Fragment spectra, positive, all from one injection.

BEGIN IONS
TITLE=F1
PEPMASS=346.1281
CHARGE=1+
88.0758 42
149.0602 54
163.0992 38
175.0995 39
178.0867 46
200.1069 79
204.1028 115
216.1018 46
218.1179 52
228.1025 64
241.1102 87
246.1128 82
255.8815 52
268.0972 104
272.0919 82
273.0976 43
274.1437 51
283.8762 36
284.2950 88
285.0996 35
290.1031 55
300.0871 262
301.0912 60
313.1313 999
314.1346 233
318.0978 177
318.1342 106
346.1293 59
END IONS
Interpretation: Mass differences fit CO to 318.1342, C2H4 to 318.0978, C2H6O to 300.0871. Tentative formulas, best first: C18H20NO6+ 0.25. Eluted at 4.5 min.

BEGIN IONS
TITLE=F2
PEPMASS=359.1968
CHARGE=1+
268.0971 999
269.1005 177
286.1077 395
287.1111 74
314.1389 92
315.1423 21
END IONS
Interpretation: Tentative composition C20H27N2O4+. Some main peaks are unassigned, so the spectrum may be mixed. Eluted at 4.5 min.

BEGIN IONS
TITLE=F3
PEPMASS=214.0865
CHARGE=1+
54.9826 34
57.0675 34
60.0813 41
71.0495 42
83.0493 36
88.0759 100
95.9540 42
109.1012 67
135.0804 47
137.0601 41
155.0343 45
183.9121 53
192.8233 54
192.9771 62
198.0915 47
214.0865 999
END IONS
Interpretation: Tentative composition C13H12NO2+. Another ion of the same compound would help confirm this. Eluted at 0.9 min.

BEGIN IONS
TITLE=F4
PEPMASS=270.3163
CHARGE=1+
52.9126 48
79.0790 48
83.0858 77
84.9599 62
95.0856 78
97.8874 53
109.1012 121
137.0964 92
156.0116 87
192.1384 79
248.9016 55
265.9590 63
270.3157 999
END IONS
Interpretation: Tentative composition C18H40N+. May be an in-source fragment. Eluted at 4.8 min.

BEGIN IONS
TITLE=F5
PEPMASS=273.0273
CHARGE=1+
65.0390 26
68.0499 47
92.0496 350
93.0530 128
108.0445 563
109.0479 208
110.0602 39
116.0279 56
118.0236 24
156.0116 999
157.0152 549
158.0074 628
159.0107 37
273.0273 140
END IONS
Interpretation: Small ions: 108.0445 C6H6NO+, 92.0496 C6H6N+. Eluted at 2.4 min.

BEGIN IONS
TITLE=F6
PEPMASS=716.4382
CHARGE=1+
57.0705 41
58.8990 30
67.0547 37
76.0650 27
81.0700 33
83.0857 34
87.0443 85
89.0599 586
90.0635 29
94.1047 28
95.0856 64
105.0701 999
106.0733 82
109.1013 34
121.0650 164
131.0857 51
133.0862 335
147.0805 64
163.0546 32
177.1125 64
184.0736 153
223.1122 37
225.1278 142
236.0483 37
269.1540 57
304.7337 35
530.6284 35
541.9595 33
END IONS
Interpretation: Tentative composition C40H62NO10+. Eluted at 5.4 min.
Peaks:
  269.1540 C18H21O2+
  225.1278 C16H17O+
  184.0736 C9H12O4+•
  147.0805 C10H11O+
  131.0857 C10H11+
  121.0650 C8H9O+
  105.0701 C8H9+
  95.0856 C7H11+
  87.0443 C4H7O2+
  57.0705 C4H9+

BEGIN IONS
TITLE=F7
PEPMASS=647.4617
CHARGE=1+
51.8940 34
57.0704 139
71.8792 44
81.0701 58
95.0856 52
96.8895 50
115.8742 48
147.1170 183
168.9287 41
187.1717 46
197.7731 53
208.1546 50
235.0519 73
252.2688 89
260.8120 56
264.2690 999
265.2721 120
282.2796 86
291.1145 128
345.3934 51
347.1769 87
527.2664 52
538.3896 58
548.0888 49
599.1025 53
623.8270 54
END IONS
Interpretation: Small ions: 147.1170 C11H15+, 95.0856 C7H11+, 81.0701 C6H9+, 57.0704 C4H9+. Eluted at 6.2 min.

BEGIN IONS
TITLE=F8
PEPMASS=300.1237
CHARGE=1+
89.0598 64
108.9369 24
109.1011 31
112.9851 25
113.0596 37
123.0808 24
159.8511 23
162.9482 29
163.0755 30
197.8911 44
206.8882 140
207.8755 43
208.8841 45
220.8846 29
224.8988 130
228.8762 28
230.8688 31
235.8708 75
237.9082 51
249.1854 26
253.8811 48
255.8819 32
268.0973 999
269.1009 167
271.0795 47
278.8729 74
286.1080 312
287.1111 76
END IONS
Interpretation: Likely formula C17H17NO4 ([M+H]+, ion C17H18NO4+). Eluted at 4.3 min.
Peaks:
  286.1080 C16H16NO4+ loss of CH2
  268.0973 C16H14NO3+ loss of CH4O

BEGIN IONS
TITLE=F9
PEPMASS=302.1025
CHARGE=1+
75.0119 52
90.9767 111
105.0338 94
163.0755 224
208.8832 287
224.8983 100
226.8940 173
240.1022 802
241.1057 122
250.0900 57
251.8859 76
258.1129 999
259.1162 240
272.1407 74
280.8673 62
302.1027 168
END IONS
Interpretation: Tentative composition C16H16NO5+. Eluted at 1.4 min.
Peaks:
  302.1027 C16H16NO5+ precursor
  258.1129 C15H16NO3+ loss of CO2
  240.1022 C15H14NO2+ loss of CH2O3
  163.0755 C10H11O2+
  105.0338 C7H5O+

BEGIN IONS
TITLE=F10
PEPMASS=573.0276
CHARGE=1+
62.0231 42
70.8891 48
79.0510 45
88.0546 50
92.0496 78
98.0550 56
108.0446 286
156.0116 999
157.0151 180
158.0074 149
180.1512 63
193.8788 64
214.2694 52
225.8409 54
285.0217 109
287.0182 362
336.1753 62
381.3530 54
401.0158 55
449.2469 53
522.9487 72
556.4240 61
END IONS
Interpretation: Small ions: 108.0446 C6H6NO+, 92.0496 C6H6N+. Eluted at 2.7 min.

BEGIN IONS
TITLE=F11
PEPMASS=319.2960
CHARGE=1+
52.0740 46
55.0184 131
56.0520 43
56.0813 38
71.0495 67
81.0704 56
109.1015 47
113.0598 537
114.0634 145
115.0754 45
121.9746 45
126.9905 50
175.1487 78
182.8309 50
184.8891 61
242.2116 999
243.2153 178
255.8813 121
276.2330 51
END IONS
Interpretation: Tentative composition C17H39N2O3+. Another ion of the same compound would help confirm this. Eluted at 4.4 min.
Peaks:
  242.2116 C14H28NO2+ loss of C3H11NO
  175.1487 C13H19+
  115.0754 C6H11O2+
  113.0598 C6H9O2+
  109.1015 C8H13+
  81.0704 C6H9+
  71.0495 C4H7O+
  55.0184 C3H3O+

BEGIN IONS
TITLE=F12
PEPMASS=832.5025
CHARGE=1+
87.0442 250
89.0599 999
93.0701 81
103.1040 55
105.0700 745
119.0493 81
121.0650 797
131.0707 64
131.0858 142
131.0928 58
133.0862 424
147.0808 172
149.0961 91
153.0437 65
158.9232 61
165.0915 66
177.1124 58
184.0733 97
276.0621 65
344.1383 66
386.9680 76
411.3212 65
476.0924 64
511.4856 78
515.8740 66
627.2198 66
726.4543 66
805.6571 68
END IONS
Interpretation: Small ions: 165.0915 C10H13O2+, 149.0961 C10H13O+, 133.0862 C6H13O3+, 131.0858 C10H11+, 131.0707 C6H11O3+, 121.0650 C8H9O+, 105.0700 C8H9+, 93.0701 C7H9+, 89.0599 C4H9O2+, 87.0442 C4H7O2+. Eluted at 4.6 min.

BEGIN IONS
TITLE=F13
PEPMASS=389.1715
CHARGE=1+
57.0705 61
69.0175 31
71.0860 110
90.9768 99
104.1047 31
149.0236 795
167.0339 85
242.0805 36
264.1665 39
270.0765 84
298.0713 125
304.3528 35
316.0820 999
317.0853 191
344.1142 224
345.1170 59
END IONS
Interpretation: Mass differences fit C2H7N to 344.1142. Tentative formulas, best first: C20H25N2O6+ 0.72. The first would be C20H24N2O6 as [M+H]+. Under C20H25N2O6+: fragments: 344.1142 C18H18NO6+, 316.0820 C16H14NO6+, 270.0765 C15H12NO4+, 167.0339 C8H7O4+, 149.0236 C8H5O3+, 71.0860 C5H11+, 57.0705 C4H9+. Eluted at 3.3 min.

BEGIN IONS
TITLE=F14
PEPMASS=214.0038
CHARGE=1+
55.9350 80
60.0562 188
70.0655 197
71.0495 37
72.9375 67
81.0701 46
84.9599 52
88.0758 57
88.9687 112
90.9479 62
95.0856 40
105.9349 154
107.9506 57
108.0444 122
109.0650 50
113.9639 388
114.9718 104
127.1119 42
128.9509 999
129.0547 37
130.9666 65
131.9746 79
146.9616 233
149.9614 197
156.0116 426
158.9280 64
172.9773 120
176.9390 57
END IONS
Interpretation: Likely inorganic or metal-containing ion. Eluted at 0.4 min.

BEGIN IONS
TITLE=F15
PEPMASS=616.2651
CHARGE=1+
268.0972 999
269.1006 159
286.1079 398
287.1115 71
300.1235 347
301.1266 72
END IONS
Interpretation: Tentative composition C34H38N3O8+. Another ion of the same compound would help confirm this. Eluted at 4.2 min.
Peaks:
  300.1235 C17H18NO4+
  286.1079 C16H16NO4+
  268.0972 C16H14NO3+

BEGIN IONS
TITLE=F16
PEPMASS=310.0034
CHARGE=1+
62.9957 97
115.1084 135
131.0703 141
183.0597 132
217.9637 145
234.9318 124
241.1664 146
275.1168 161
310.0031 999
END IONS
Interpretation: Tentative composition C10H10ClN3NaO3S+. Another ion of the same compound would help confirm this. Eluted at 2.7 min.

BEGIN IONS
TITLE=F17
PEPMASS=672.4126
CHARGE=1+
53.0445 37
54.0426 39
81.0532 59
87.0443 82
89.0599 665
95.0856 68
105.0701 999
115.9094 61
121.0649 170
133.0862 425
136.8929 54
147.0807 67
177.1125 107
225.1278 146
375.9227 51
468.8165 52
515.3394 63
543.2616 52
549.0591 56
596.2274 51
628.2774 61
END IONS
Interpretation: Small ions: 133.0862 C6H13O3+, 121.0649 C8H9O+, 105.0701 C8H9+, 95.0856 C7H11+, 89.0599 C4H9O2+, 87.0443 C4H7O2+. Tentative formulas, best first: C38H58NO9+ 0.17. Eluted at 5.4 min.

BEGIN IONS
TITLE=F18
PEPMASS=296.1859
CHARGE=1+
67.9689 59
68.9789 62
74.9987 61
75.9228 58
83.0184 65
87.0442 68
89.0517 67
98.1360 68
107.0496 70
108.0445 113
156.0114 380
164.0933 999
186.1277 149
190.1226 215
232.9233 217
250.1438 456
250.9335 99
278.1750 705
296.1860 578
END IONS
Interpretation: Tentative composition C16H26NO4+. Eluted at 0.9 min.
Peaks:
  296.1860 C16H26NO4+ precursor
  278.1750 C16H24NO3+ loss of H2O
  250.1438 C14H20NO3+ loss of C2H6O
  190.1226 C12H16NO+
  186.1277 C13H16N+
  108.0445 C6H6NO+
  107.0496 C7H7O+
  87.0442 C4H7O2+

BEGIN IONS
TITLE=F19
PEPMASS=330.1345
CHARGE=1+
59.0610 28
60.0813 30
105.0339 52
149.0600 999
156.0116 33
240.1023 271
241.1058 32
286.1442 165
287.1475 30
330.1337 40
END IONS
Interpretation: Tentative composition C18H20NO5+. Eluted at 2.4 min.
Peaks:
  330.1337 C18H20NO5+ precursor
  286.1442 C17H20NO3+ loss of CO2
  240.1023 C15H14NO2+ loss of C3H6O3
  149.0600 C9H9O2+
  105.0339 C7H5O+

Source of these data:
Instrument: Q Exactive
Study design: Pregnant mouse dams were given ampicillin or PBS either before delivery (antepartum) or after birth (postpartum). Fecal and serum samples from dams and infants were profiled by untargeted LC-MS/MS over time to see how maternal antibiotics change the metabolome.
This injection: run type: pooled QC; method: C18 positive mode DDA Q Exactive
Title: Maternal Infant Mouse Antibiotics
Keywords: antibiotics, milk
MassIVE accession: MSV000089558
